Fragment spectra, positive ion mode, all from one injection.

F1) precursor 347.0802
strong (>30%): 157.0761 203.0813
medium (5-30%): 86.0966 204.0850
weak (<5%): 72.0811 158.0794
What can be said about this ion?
Ranked ion formulas (unconfirmed): C15H15N4O4S+ 0.58. The first would be C15H14N4O4S as [M+H]+. If C15H15N4O4S+: fragment formulas: 203.0813 C11H11N2O2+, 157.0761 C10H9N2+. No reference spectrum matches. tR 106 s.

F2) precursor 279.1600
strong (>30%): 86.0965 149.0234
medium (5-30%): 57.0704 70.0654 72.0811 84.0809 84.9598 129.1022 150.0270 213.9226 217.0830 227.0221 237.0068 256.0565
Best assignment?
Fragments with one fitting formula: 86.0965 C5H12N+, 84.0809 C5H10N+, 72.0811 C4H10N+, 70.0654 C4H8N+, 57.0704 C4H9+. No formula scored well. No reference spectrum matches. tR 107 s.

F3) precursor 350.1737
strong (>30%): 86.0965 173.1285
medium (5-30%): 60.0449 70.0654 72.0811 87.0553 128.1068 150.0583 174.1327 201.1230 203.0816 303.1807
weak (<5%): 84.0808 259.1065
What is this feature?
C14H28N3O5S+; most likely C14H27N3O5S as [M+H]+. No structure assigned. Likely class: Carboxylic acids and derivatives. tR 105 s.
Structure candidates for C14H27N3O5S [M+H]+, most likely first: Ser-Ile-Met, CCC(C)C(NC(=O)C(N)CO)C(=O)NC(CCSC)C(=O)O 30% | Ser-Leu-Met, CSCCC(NC(=O)C(CC(C)C)NC(=O)C(N)CO)C(=O)O 16% | something else 54%
Assigned peaks: 60.0449 = C2H6NO+ | 70.0654 = C4H8N+ | 72.0811 = C4H10N+ | 84.0808 = C5H10N+ | 86.0965 = C5H12N+ | 87.0553 = C3H7N2O+ | 128.1068 = C7H14NO+ | 150.0583 = C5H12NO2S+ | 173.1285 = C8H17N2O2+ | 201.1230 = C9H17N2O3+ | 203.0816 = C11H11N2O2+

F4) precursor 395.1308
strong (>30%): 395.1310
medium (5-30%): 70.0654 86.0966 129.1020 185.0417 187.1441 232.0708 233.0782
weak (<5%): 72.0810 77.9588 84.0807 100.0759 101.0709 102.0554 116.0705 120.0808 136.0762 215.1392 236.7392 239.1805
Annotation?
Mass differences fit C6H10O5 to 233.0782. Fragments with one fitting formula: 136.0762 C8H10NO+, 120.0808 C8H10N+, 116.0705 C5H10NO2+, 102.0554 C4H8NO2+, 101.0709 C4H9N2O+, 86.0966 C5H12N+, 84.0807 C5H10N+, 72.0810 C4H10N+, 70.0654 C4H8N+. Ranked ion formulas (unconfirmed): C15H19N6O7+ 0.19. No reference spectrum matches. tR 106 s.

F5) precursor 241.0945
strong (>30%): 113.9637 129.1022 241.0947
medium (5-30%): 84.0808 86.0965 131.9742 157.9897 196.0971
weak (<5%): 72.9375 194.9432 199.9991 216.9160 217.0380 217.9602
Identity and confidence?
Tentative composition C9H18KN2O3+. This ion alone may not settle the call. tR 103 s.

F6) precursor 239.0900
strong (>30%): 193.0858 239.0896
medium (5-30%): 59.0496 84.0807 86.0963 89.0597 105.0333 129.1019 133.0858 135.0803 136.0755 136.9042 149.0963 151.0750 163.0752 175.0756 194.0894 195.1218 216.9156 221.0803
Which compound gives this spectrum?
C12H15O5+; most likely C12H14O5 as [M+H]+. No structure assigned. This scan alone may not settle the call. tR 107 s.
Assigned peaks: 59.0496 = C3H7O+ | 89.0597 = C4H9O2+ | 105.0333 = C7H5O+ | 135.0803 = C9H11O+ | 149.0963 = C10H13O+ loss of C2H2O4 | 151.0750 = C9H11O2+ loss of C3H4O3 | 163.0752 = C10H11O2+ loss of C2H4O3 | 175.0756 = C11H11O2+ loss of CH2O2 + H2O | 193.0858 = C11H13O3+ loss of CH2O2 | 221.0803 = C12H13O4+ loss of H2O | 239.0896 = C12H15O5+ (precursor)

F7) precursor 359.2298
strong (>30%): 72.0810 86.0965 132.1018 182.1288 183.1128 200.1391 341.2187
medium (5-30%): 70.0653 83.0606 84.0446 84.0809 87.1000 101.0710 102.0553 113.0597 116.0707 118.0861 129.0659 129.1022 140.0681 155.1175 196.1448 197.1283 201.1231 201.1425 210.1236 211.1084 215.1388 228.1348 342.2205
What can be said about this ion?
[M+H]+ of C16H30N4O5; a weak lead is Gln-Val-Leu, CC(C)CC(NC(=O)C(NC(=O)C(N)CCC(N)=O)C(C)C)C(=O)O or something close to it. tR 106 s.
Structure candidates for C16H30N4O5 [M+H]+, most likely first: Gln-Val-Leu, CC(C)CC(NC(=O)C(NC(=O)C(N)CCC(N)=O)C(C)C)C(=O)O 33% | Gln-Val-Ile, CCC(C)C(NC(=O)C(NC(=O)C(N)CCC(N)=O)C(C)C)C(=O)O 12% | something else 55%
Assigned peaks: 70.0653 = C4H8N+ | 72.0810 = C4H10N+ | 83.0606 = C4H7N2+ | 84.0446 = C4H6NO+ | 84.0809 = C5H10N+ | 86.0965 = C5H12N+ | 101.0710 = C4H9N2O+ | 102.0553 = C4H8NO2+ | 113.0597 = C6H9O2+ | 116.0707 = C5H10NO2+ | 118.0861 = C5H12NO2+ | 129.0659 = C5H9N2O2+ | 129.1022 = C6H13N2O+ | 132.1018 = C6H14NO2+ | 155.1175 = C8H15N2O+ | 182.1288 = C9H16N3O+ | 183.1128 = C9H15N2O2+ | 196.1448 = C10H18N3O+ | 197.1283 = C10H17N2O2+ | 200.1391 = C9H18N3O2+ | 201.1231 = C9H17N2O3+ | 210.1236 = C10H16N3O2+ | 211.1084 = C10H15N2O3+ | 215.1388 = C10H19N2O3+ | 228.1348 = C10H18N3O3+ | 341.2187 = C16H29N4O4+ loss of H2O

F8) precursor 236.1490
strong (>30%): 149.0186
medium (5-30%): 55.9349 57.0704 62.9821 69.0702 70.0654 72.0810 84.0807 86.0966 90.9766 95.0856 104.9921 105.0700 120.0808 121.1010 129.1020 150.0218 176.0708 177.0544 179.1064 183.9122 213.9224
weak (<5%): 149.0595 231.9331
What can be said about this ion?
Fragments with one fitting formula: 86.0966 C5H12N+, 84.0807 C5H10N+, 72.0810 C4H10N+, 70.0654 C4H8N+, 69.0702 C5H9+, 57.0704 C4H9+. No formula scored well. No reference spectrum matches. tR 103 s.

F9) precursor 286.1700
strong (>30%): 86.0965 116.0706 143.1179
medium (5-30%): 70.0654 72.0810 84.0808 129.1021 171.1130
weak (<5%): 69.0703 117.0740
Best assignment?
Fragments with one fitting formula: 86.0965 C5H12N+, 84.0808 C5H10N+, 72.0810 C4H10N+, 70.0654 C4H8N+. No formula scored well. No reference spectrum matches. tR 106 s.

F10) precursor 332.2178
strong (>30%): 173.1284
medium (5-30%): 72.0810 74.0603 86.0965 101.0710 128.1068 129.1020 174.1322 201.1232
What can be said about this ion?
C15H30N3O5+; most likely C15H29N3O5 as [M+H]+. No structure assigned. tR 108 s.
Structure candidates for C15H29N3O5 [M+H]+, most likely first: Thr-Val-Leu, CC(C)CC(NC(=O)C(NC(=O)C(N)C(C)O)C(C)C)C(=O)O 20% | Thr-Val-Ile, CCC(C)C(NC(=O)C(NC(=O)C(N)C(C)O)C(C)C)C(=O)O 14% | something else 66%
Assigned peaks: 72.0810 = C4H10N+ | 74.0603 = C3H8NO+ | 86.0965 = C5H12N+ | 101.0710 = C4H9N2O+ | 128.1068 = C7H14NO+ | 129.1020 = C6H13N2O+ | 173.1284 = C8H17N2O2+ | 201.1232 = C9H17N2O3+

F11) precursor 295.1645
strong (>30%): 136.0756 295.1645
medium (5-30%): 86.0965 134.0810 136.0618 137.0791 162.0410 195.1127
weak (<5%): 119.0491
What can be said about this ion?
[M+H]+ of C15H22N2O4; probably H-Tyr-Ile-OH, CCC(C)C(NC(=O)C(N)Cc1ccc(O)cc1)C(=O)O or a near isomer. Likely class: Carboxylic acids and derivatives. tR 104 s.
Structure candidates for C15H22N2O4 [M+H]+, most likely first: H-Tyr-Leu-OH, CC(C)CC(NC(=O)C(N)Cc1ccc(O)cc1)C(=O)O 11% | H-Tyr-Ile-OH, CCC(C)C(NC(=O)C(N)Cc1ccc(O)cc1)C(=O)O 7% | something else 82%
Assigned peaks: 86.0965 = C5H12N+ | 119.0491 = C8H7O+ | 134.0810 = C5H12NO3+ | 136.0756 = C8H10NO+ | 195.1127 = C10H15N2O2+ | 295.1645 = C15H23N2O4+ (precursor)

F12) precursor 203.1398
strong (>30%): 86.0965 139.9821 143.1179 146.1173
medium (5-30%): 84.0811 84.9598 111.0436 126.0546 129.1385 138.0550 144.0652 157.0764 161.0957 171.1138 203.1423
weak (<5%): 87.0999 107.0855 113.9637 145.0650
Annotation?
C9H19N2O3+; most likely C9H18N2O3 as [M+H]+. No structure assigned. Likely class: Carboxylic acids and derivatives. tR 107 s.
Assigned peaks: 84.0811 = C5H10N+ | 86.0965 = C5H12N+ | 107.0855 = C8H11+ loss of CH8N2O3 | 111.0436 = C6H7O2+ loss of C3H12N2O | 126.0546 = C6H8NO2+ loss of C3H11NO | 129.1385 = C7H17N2+ loss of C2H2O3 | 143.1179 = C7H15N2O+ loss of C2H4O2 | 144.0652 = C6H10NO3+ loss of C3H9N | 146.1173 = C7H16NO2+ loss of C2H3NO | 171.1138 = C8H15N2O2+ loss of CH4O

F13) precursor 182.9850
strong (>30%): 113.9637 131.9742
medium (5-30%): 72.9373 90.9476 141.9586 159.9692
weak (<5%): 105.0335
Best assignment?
Likely inorganic or metal-containing ion. tR 104 s.

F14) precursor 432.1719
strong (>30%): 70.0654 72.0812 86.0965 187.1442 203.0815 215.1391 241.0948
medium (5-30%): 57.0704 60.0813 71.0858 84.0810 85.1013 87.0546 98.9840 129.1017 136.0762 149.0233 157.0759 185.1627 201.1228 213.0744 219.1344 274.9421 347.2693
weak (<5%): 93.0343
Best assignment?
Tentative composition C19H27N3NaO7+. This ion alone may not settle the call. tR 105 s.
Assigned peaks: 57.0704 = C4H9+ | 60.0813 = C3H10N+ | 70.0654 = C4H8N+ | 71.0858 = C5H11+ | 72.0812 = C4H10N+ | 84.0810 = C5H10N+ | 85.1013 = C6H13+ | 86.0965 = C5H12N+ | 87.0546 = C3H7N2O+ | 93.0343 = C6H5O+ | 129.1017 = C6H13N2O+ | 136.0762 = C8H10NO+ | 149.0233 = C8H5O3+ | 157.0759 = C10H9N2+ | 187.1442 = C9H19N2O2+ | 201.1228 = C9H17N2O3+ | 203.0815 = C11H11N2O2+ | 241.0948 = C12H14N2NaO2+

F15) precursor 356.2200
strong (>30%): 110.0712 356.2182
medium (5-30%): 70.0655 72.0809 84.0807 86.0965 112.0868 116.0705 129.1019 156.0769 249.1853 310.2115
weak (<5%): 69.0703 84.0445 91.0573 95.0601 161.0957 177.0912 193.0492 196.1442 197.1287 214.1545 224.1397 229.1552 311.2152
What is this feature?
Fragments with one fitting formula: 116.0705 C5H10NO2+, 95.0601 C5H7N2+, 86.0965 C5H12N+, 84.0807 C5H10N+, 84.0445 C4H6NO+, 72.0809 C4H10N+, 70.0655 C4H8N+. Ranked ion formulas (unconfirmed): C17H30N3O5+ 0.19. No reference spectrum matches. tR 104 s.

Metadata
Organism or sample type: Rattus norvegicus
Acquired on: Q Exactive
Study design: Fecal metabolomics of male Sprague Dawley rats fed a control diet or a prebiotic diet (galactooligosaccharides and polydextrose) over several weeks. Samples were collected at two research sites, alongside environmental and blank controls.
Sample metadata: material: feces
Dataset: ONR RatStudy
MassIVE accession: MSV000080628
